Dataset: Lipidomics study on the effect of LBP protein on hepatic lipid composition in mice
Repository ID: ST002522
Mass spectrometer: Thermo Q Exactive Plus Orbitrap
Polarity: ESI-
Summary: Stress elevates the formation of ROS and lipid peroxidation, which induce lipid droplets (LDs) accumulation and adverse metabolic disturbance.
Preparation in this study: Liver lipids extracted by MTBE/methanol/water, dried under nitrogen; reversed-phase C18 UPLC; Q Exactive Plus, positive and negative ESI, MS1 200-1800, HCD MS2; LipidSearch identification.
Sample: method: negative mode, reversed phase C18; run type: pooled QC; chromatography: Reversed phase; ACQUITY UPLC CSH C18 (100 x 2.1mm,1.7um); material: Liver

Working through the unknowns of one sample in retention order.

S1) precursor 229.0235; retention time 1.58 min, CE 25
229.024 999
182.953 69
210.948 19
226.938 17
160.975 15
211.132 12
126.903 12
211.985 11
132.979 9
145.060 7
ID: Likely inorganic or metal-containing ion.

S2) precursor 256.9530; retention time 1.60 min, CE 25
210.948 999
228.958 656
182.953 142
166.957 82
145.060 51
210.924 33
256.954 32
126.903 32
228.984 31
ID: Likely inorganic or metal-containing ion.

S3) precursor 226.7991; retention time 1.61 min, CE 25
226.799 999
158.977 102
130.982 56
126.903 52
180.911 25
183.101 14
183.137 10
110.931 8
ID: Likely inorganic or metal-containing ion.

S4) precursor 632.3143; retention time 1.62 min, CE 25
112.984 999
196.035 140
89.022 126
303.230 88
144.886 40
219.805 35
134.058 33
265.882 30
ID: Ion formula C28H52NNaO11P-; adduct and structure open. Another ion of the same compound would help confirm this. Some main peaks are unassigned, so the spectrum may be mixed.

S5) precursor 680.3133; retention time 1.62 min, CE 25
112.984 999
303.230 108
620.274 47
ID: Ion formula C32H52NNaO11P-; adduct and structure open. Another ion of the same compound would help confirm this. Some main peaks are unassigned, so the spectrum may be mixed.

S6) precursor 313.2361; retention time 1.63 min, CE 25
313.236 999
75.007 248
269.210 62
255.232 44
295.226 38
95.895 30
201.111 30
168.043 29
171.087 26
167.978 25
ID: C18H33O4-; most likely C18H34O4 as [M-H]-. No structure assigned.

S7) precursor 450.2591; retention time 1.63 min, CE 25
253.215 999 C16H29O2- loss of C5H12NO5P
450.260 274 precursor
196.036 87 C5H11NO5P-
ID: A weak lead: LPE 16:1, C21H42NO7P, [M-H]-.

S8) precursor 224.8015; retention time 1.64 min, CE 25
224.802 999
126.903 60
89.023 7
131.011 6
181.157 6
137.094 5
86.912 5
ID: Likely inorganic or metal-containing ion. This scan alone may not settle the call.

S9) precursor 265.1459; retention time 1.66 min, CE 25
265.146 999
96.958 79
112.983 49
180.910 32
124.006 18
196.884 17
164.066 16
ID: Likely inorganic or metal-containing ion. This scan alone may not settle the call.

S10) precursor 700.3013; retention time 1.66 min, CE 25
112.984 999
180.971 90 CH4F2O6P-
96.959 47
157.010 45 C7H3F2O2-
586.230 38
279.230 37
89.022 31
ID: Ion formula probably C31H50F3NO11P-. Another ion of the same compound would help confirm this.

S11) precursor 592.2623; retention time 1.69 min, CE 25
327.231 999 C22H31O2-
524.274 548 C27H43NO7P- loss of CHNaO2
283.241 360 C21H31-
196.036 78
214.047 74
592.264 54 precursor
229.194 44 C17H25-
546.240 38
ID: A weak lead: LPE 22:6, C27H44NO7P, [M-H+HCOONa]-. Another ion of the same compound would help confirm this.

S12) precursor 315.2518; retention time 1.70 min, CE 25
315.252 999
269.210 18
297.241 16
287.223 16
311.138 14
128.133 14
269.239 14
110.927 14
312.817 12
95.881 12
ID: Ion formula probably C18H35O4-.

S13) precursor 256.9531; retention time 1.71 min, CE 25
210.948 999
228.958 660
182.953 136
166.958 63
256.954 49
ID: Likely inorganic or metal-containing ion.

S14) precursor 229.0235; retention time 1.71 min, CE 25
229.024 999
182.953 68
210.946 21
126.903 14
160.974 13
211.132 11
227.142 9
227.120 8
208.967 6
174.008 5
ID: Likely inorganic or metal-containing ion.

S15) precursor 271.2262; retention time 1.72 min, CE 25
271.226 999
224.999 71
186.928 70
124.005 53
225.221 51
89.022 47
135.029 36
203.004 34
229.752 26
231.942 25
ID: Ion formula probably C16H31O3-. This scan alone may not settle the call.

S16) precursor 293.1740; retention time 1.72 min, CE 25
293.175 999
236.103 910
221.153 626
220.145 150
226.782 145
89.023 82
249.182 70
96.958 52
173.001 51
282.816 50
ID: Candidate ion formulas, none certain: C17H25O4- (57% of fragment height). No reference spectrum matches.

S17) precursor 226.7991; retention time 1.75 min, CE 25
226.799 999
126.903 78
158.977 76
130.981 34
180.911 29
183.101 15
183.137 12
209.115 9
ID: Likely inorganic or metal-containing ion. The spectrum may be mixed.

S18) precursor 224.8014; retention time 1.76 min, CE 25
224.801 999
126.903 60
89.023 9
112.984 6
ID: Likely inorganic or metal-containing ion. This scan alone may not settle the call.

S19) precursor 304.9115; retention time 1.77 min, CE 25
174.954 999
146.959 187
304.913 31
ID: Likely inorganic or metal-containing ion. This scan alone may not settle the call.

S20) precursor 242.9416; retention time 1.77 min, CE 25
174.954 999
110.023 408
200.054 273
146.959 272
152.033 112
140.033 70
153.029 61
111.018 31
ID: Likely inorganic or metal-containing ion. The spectrum may be mixed.

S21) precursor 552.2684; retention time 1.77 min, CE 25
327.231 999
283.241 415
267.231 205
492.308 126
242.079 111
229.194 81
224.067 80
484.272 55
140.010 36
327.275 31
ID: Candidate ion formulas, none certain: C21H48NO11P2- (85% of fragment height). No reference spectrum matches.

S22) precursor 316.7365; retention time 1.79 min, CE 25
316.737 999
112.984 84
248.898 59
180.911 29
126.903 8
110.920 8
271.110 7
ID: Likely inorganic or metal-containing ion.

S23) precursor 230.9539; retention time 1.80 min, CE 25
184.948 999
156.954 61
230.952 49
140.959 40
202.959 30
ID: Likely inorganic or metal-containing ion.

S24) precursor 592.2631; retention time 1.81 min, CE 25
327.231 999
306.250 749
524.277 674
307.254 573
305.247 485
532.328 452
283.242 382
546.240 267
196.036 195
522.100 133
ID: Ion formula probably C28H44NNaO9P-. Another ion of the same compound would help confirm this.

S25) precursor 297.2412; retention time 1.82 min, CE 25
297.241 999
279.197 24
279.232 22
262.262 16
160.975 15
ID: Ion formula probably C18H33O3-.

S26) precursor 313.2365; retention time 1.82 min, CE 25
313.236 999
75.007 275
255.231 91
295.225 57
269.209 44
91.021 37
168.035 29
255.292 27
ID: C18H33O4-; most likely C18H34O4 as [M-H]-. No structure assigned.

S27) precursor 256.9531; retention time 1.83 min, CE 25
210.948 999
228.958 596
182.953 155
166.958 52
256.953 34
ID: Likely inorganic or metal-containing ion.

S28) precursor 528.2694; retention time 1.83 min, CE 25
303.231 999 C20H31O2-
259.241 77 C19H31-
242.078 44 C7H17NO6P-
224.067 43 C7H15NO5P-
ID: C26H43NO8P-; most likely C26H44NO8P as [M-H]-. No structure assigned. Likely class: Glycerophospholipids.
Chance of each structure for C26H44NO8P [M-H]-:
  CCCCCC=CCC=CCC=CCC=CCCCC(=O)OC(COC=O)COP(=O)(O)OCCN (in silico): 0.12
  CCCCCC=CCC=CCC=CCC=CCCCC(=O)OCC(COP(=O)(O)OCCN)OC=O (in silico): 0.06
  other: 0.82

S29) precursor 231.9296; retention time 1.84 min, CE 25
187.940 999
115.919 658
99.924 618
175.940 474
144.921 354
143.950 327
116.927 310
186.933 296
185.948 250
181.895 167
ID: Likely inorganic or metal-containing ion.

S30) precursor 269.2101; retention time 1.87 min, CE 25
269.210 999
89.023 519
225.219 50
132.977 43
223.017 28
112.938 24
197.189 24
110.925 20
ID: Ion formula C16H29O3-; adduct and structure open. This scan alone may not settle the call.

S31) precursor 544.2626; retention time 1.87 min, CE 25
279.231 999 C18H31O2-
476.275 519 C23H43NO7P- loss of CHNaO2
152.994 227
196.035 63
457.231 61
ID: Probably LPE 18:2, C23H44NO7P, as [M-H+HCOONa]-. Another ion of the same compound would help confirm this.

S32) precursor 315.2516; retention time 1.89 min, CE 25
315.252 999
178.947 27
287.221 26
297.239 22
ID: Ion formula probably C18H35O4-.

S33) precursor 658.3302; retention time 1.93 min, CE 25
112.984 999 C2H2NaO4-
231.100 45 C14H15O3-
544.245 40
449.417 38
530.312 31
152.997 31
84.970 30
123.994 30
ID: Ion formula probably C30H54NNaO11P-. Another ion of the same compound would help confirm this.

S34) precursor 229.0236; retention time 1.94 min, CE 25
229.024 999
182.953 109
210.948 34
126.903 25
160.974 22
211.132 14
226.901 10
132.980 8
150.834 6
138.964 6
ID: Likely inorganic or metal-containing ion.
